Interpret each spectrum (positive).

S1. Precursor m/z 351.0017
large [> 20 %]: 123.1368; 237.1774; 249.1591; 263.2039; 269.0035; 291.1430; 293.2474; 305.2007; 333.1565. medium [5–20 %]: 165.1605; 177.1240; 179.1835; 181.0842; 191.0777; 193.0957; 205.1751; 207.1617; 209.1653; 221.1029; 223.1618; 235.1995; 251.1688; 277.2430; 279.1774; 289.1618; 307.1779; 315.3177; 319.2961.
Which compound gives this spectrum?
Reads as salt cluster ion (C8H12O8Na5+). A better scan would help confirm this. Confidence 0.95. Retention 2.8 min.

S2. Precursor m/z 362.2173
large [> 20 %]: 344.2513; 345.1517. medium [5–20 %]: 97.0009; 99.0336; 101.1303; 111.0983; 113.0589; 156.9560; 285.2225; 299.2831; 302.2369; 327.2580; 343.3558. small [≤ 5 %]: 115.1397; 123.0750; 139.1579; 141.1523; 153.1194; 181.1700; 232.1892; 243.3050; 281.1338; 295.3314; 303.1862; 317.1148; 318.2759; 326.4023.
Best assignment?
Ion formula C17H32NO7+; adduct and structure open. A better scan would help confirm this. Retention 2.9 min.

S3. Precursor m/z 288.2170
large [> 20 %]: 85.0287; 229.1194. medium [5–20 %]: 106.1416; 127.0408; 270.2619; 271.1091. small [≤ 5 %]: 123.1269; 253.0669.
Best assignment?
Best ion formula, uncertain: C15H30NO4+. Retention 2.9 min.

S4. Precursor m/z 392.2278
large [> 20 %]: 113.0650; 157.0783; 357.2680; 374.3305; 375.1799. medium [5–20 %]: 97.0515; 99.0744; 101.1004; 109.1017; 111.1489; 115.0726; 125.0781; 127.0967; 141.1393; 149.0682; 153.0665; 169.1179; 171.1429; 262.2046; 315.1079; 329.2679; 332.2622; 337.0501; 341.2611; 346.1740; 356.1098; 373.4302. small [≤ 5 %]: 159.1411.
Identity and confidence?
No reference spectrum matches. No confident formula. Fragments with one fitting formula: 153.0665 C7H9N2O2+, 141.1393 C8H17N2+, 109.1017 C8H13+. Retention 2.9 min.

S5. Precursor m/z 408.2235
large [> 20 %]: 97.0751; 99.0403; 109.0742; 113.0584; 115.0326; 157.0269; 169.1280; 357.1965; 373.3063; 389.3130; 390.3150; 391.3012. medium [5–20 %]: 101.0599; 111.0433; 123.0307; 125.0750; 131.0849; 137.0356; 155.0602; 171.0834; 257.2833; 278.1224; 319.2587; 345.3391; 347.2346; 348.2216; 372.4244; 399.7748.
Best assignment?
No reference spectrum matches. No confident formula. Fragments with one fitting formula: 131.0849 C10H11+, 101.0599 C5H9O2+. Retention 3.0 min.

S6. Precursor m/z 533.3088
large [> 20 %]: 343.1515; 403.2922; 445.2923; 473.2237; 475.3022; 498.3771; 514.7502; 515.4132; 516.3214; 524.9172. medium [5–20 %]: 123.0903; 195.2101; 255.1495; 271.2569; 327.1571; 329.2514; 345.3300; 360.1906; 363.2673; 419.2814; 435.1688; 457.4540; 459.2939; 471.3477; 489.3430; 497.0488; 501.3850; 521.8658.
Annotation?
Best ion formula, uncertain: C28H46NaO8+. A better scan would help confirm this. Much of the strong signal is not assigned to this ion. Retention 3.2 min.

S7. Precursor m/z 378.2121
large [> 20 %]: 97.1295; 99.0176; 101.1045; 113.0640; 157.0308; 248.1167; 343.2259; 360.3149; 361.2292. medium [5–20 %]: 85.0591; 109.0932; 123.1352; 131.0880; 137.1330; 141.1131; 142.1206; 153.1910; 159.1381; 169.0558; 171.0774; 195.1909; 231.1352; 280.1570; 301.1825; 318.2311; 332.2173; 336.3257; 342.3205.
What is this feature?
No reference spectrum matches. No confident formula. Fragments with one fitting formula: 159.1381 C9H19O2+, 141.1131 C6H13N4+, 137.1330 C10H17+. Retention 3.2 min.

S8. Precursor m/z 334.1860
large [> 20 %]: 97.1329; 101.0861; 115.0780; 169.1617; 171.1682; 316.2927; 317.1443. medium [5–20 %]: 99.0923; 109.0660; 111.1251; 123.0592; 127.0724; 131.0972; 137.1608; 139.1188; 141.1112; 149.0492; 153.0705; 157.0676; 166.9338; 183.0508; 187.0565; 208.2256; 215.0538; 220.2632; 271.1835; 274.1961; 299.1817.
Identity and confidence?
Ion formula C15H28NO7+; adduct and structure open. A better scan would help confirm this. Retention 3.3 min.

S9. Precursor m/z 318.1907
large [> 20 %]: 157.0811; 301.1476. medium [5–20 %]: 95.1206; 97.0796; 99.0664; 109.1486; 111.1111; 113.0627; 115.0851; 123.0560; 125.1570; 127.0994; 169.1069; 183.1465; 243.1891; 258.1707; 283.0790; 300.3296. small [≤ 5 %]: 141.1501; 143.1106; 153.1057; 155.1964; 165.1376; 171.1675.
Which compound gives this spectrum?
Ion formula C15H28NO6+; adduct and structure open. A better scan would help confirm this. Much of the strong signal is not assigned to this ion. Retention 3.3 min.

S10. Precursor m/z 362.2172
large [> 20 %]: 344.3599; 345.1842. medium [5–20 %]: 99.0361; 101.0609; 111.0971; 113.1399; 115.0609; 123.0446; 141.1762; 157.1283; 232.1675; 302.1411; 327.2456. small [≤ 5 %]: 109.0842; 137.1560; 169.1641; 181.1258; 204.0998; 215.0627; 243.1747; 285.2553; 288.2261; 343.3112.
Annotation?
Ion formula C17H32NO7+; adduct and structure open. A better scan would help confirm this. Much of the strong signal is not assigned to this ion. Retention 3.3 min.

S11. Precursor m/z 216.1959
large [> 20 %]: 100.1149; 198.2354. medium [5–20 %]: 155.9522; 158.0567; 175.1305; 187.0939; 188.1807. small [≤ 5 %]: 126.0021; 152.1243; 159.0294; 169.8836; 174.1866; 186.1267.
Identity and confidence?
Ion formula C12H26NO2+; adduct and structure open. A better scan would help confirm this. Retention 3.3 min.

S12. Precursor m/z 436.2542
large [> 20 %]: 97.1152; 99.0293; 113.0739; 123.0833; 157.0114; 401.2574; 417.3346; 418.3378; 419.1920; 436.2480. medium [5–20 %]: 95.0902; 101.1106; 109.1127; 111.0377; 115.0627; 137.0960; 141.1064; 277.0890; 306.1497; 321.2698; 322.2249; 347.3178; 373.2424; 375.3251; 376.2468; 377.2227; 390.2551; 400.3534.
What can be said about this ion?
Best ion formula, uncertain: C20H38NO9+. A better scan would help confirm this. Retention 3.3 min.

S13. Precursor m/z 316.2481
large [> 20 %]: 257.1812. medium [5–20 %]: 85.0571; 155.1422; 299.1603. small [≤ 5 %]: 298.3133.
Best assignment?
Ion formula C17H34NO4+; adduct and structure open. A better scan would help confirm this. Much of the strong signal is not assigned to this ion. Retention 3.4 min.

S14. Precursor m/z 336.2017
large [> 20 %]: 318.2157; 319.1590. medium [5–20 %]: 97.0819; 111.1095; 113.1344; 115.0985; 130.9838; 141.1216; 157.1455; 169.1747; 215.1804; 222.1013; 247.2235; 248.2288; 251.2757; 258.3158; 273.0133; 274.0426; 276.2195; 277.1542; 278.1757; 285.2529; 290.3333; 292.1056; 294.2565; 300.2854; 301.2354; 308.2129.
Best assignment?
Best ion formula, uncertain: C15H30NO7+. A better scan would help confirm this. Retention 3.4 min.

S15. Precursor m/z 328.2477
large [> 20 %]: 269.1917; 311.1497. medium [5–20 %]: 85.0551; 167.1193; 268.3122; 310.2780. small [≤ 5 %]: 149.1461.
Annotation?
Ion formula C18H34NO4+; adduct and structure open. A better scan would help confirm this. Retention 3.4 min.

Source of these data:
Organism or sample type: Homo sapiens
Mass spectrometer: LTQ Velos ETD
This injection: material: blood plasma; clinical group: reference population, no known metabolic disease; method: LC-MS/MS lipidomics positive mode
Study: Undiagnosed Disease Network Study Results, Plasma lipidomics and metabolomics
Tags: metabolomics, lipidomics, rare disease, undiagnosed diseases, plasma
